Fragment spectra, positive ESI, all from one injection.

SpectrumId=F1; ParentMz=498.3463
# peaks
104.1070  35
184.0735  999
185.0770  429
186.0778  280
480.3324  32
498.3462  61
Composition C24H51NO7P+; not identified further. Likely class: Glycerophospholipids. The selected precursor is its M+2 isotope peak. Retention 436 s.

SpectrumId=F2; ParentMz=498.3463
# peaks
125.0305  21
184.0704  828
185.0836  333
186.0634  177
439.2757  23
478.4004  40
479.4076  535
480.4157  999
Best ion formula, uncertain: C24H51NO7P+. The selected precursor is its M+2 isotope peak. Retention 437 s.

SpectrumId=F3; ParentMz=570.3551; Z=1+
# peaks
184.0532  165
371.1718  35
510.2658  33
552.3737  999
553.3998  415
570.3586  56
Best ion formula, uncertain: C30H53NO7P+. A better scan would help confirm this. Much of the strong signal is not assigned to this ion. Retention 440 s.

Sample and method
Sample origin: Homo sapiens
Instrument: LTQ Velos ETD
Clinical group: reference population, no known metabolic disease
Method: LC-MS/MS lipidomics positive mode
Material: blood plasma
Data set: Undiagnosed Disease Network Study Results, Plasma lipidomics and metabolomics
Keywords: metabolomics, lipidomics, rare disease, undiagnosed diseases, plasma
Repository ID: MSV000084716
